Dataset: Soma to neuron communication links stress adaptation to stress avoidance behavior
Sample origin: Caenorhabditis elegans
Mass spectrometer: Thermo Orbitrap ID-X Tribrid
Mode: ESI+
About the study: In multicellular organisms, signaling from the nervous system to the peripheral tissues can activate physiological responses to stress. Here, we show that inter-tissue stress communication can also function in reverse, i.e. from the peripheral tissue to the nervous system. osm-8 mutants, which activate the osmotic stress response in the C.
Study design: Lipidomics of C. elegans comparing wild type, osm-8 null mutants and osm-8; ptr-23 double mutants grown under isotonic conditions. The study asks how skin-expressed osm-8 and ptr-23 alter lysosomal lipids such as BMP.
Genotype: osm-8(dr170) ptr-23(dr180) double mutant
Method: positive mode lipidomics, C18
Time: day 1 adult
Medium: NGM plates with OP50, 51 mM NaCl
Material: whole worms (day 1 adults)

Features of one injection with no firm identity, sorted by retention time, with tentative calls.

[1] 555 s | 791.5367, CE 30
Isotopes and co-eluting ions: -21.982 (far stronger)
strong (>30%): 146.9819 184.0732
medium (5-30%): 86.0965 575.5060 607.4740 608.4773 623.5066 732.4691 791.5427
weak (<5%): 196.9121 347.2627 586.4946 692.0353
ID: Tentative composition C43H78NNaO8P+. The selected precursor is its M+1 isotope peak. Estimated probability 0.78.

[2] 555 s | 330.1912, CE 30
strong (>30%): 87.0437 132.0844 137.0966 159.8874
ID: Tentative composition C16H28NO6+. A better scan would help confirm this. Estimated probability 0.88. The spectrum may be mixed.
Peaks:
- 137.0966 C9H13O+
- 87.0437 C4H7O2+

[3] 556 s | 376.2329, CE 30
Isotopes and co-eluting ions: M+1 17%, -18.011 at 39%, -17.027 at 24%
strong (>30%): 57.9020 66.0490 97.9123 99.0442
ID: Tentative composition C18H34NO7+. A better scan would help confirm this. Some main peaks are unassigned, so the spectrum may be mixed.

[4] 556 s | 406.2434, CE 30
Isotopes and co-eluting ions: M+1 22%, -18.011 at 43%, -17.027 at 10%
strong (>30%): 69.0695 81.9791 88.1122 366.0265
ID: Tentative composition C19H36NO8+. A better scan would help confirm this. Estimated probability 0.75.
Peaks:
- 69.0695 C5H9+

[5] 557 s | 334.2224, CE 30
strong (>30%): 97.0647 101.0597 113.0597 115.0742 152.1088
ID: The ion is C16H32NO6+. A better scan would help confirm this. Estimated probability 0.93. The spectrum may be mixed.
Peaks:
- 115.0742 C6H11O2+
- 113.0597 C6H9O2+
- 101.0597 C5H9O2+
- 97.0647 C6H9O+

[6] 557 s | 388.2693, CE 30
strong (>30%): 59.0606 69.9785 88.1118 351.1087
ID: The ion is C20H38NO6+. Another ion of the same compound would help confirm this. Some main peaks are unassigned, so the spectrum may be mixed. The spectrum may be mixed.

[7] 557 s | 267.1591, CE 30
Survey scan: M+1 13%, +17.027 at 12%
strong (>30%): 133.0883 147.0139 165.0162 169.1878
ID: Tentative composition C15H23O4+. A better scan would help confirm this. Some main peaks are unassigned, so the spectrum may be mixed.

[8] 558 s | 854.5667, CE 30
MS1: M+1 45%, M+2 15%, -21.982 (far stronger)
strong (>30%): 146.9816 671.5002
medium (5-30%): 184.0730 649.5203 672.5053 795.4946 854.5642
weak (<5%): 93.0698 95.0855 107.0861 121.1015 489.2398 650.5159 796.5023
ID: C48H82NNaO8P+; most likely C48H82NO8P as [M+Na]+. No structure assigned. Estimated probability 0.87.
Peaks:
- 854.5642 C48H82NNaO8P+ precursor
- 649.5203 C46H67NO+•
- 489.2398 C27H38O6P+
- 146.9816 C2H5NaO4P+

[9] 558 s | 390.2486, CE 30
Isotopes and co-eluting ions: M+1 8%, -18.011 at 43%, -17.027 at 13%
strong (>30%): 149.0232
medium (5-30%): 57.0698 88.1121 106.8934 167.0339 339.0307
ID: Small ions: 88.1121 C5H14N+, 57.0698 C4H9+. No confident formula. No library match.

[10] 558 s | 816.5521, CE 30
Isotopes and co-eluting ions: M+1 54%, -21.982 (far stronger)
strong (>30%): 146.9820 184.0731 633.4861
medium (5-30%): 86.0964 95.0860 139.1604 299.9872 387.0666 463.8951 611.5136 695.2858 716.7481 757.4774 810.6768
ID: Tentative composition C45H80NNaO8P+. A better scan would help confirm this. Estimated probability 0.82.
Peaks:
- 757.4774 C42H71NaO8P+ loss of C3H9N
- 633.4861 C42H65O4+
- 299.9872 C8H8NNaO8P+
- 146.9820 C2H5NaO4P+
- 95.0860 C7H11+
- 86.0964 C5H12N+

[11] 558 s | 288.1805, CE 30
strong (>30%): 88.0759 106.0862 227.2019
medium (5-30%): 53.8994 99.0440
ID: The ion is C14H26NO5+. A better scan would help confirm this. Estimated probability 0.96. The spectrum may be mixed.
Peaks:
- 106.0862 C4H12NO2+
- 99.0440 C5H7O2+
- 88.0759 C4H10NO+

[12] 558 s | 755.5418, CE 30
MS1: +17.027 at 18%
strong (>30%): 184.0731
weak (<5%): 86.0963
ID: Tentatively CCCCCC=CCC=CCC=CCC=CCCCC(=O)OCC(COP(=O)(O)OCCN(C)C)OC(=O)CCCCCCCCCCCCCC or a related isomer (C42H76NO8P, [M+H]+). The selected precursor is its M+1 isotope peak. Estimated probability 0.52.

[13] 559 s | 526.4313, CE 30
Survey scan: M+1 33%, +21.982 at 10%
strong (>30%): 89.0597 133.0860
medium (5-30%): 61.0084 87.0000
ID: Tentative composition C27H60NO8+. Estimated probability 0.62.

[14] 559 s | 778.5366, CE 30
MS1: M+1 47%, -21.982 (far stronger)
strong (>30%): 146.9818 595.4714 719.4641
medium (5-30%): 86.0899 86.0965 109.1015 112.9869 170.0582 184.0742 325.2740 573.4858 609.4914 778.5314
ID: Tentatively PE-NMe(16:0/20:3(8Z,11Z,14Z)), CCCCCC=CCC=CCC=CCCCCCCC(=O)OC(COC(=O)CCCCCCCCCCCCCCC)COP(=O)(O)OCCNC or a related isomer (C42H78NO8P, [M+Na]+). Another ion of the same compound would help confirm this. Estimated probability 0.52.
Peaks:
- 778.5314 C42H78NNaO8P+ precursor
- 595.4714 C39H63O4+
- 325.2740 C20H37O3+
- 146.9818 C2H5NaO4P+
- 112.9869 C4HO4+
- 109.1015 C8H13+
- 86.0965 C5H12N+

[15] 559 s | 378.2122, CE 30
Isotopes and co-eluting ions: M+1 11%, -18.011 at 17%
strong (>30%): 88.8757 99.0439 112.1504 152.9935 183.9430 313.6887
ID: Tentative composition C17H32NO8+. A better scan would help confirm this. Some main peaks are unassigned, so the spectrum may be mixed.

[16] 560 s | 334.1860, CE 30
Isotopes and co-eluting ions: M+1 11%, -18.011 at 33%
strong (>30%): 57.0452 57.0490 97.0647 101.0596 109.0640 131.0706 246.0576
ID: Tentative composition C15H28NO7+. A better scan would help confirm this. Estimated probability 0.86.
Peaks:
- 131.0706 C6H11O3+
- 109.0640 C7H9O+
- 101.0596 C5H9O2+
- 97.0647 C6H9O+

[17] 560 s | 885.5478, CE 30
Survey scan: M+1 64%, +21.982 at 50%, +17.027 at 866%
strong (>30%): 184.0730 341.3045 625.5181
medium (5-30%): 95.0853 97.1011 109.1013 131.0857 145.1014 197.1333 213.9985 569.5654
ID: Small ions: 131.0857 C10H11+, 109.1013 C8H13+, 97.1011 C7H13+, 95.0853 C7H11+. No confident formula. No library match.

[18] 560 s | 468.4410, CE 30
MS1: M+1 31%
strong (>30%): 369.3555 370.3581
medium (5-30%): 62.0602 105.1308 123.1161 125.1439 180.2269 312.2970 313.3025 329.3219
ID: Tentative composition C29H58NO3+. Some main peaks are unassigned, so the spectrum may be mixed.

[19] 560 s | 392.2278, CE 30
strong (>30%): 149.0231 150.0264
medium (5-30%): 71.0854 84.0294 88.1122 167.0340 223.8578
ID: Tentatively CCC=CCC1C(CC(=O)O)CCC1OC1OC(CO)C(O)C(O)C1O or a related isomer (C18H30O8, [M+NH4]+). This spectrum alone may not be enough to confirm it. Estimated probability 0.51. The spectrum may be mixed.
Candidates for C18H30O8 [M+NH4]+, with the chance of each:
- 27% CCC=CCC1C(CC(=O)O)CCC1OC1OC(CO)C(O)C(O)C1O
- 4% CCC=CCC1CCC(OC2OC(CO)C(O)C(O)C2O)C1CC(=O)O
- 69% not listed
Peaks:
- 167.0340 C8H7O4+
- 149.0231 C8H5O3+
- 71.0854 C5H11+

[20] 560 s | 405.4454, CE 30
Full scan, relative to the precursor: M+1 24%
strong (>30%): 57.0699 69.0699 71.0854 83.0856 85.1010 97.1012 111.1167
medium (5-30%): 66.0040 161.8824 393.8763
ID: Tentative composition C29H57+. A better scan would help confirm this. Estimated probability 0.86.
Peaks:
- 111.1167 C8H15+
- 97.1012 C7H13+
- 85.1010 C6H13+
- 83.0856 C6H11+
- 71.0854 C5H11+
- 69.0699 C5H9+
- 57.0699 C4H9+

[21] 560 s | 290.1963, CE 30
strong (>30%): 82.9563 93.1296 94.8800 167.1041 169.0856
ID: Tentative composition C14H28NO5+. A better scan would help confirm this. Some main peaks are unassigned, so the spectrum may be mixed. The spectrum may be mixed.

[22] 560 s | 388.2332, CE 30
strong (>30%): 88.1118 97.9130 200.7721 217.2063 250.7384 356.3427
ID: Tentative composition C19H34NO7+. Another ion of the same compound would help confirm this. Some main peaks are unassigned, so the spectrum may be mixed. The spectrum may be mixed.

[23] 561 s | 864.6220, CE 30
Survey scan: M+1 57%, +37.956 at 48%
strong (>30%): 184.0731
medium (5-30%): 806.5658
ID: Tentative composition C48H87N3O8P+. Another ion of the same compound would help confirm this. Estimated probability 0.51.
Peaks:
- 806.5658 C46H81NO8P+ loss of C2H6N2
- 184.0731 C5H15NO4P+

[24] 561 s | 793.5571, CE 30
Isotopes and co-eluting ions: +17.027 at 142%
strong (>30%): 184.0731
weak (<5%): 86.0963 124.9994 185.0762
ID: Tentative composition C45H79NO8P+.

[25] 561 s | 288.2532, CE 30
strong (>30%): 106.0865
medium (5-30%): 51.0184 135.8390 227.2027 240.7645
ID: Tentatively Lauryl diethanolamide, CCCCCCCCCCCC(=O)N(CCO)CCO or a related isomer (C16H33NO3, [M+H]+). The spectrum may be mixed.

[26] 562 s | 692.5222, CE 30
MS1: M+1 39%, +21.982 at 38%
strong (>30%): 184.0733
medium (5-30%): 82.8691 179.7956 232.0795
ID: Probably PC 29:0, C37H74NO8P, as [M+H]+. Estimated probability 0.72.
Peaks:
- 184.0733 C5H15NO4P+

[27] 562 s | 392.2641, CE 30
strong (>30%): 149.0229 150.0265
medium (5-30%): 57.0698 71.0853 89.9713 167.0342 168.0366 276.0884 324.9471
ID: Small ions: 71.0853 C5H11+, 57.0698 C4H9+. No confident formula. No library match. The spectrum may be mixed.

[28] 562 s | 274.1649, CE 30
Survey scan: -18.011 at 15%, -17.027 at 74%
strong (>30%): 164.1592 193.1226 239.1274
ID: Tentative composition C13H24NO5+. Estimated probability 0.50.
Peaks:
- 239.1274 C13H19O4+ loss of H2O + NH3
- 193.1226 C12H17O2+ loss of CH7NO3

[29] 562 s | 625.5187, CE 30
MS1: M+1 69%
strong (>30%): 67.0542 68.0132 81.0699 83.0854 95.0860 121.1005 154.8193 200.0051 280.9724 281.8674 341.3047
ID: Tentative composition C41H69O4+.
Peaks:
- 341.3047 C21H41O3+
- 121.1005 C9H13+
- 95.0860 C7H11+
- 83.0854 C6H11+
- 81.0699 C6H9+
- 67.0542 C5H7+
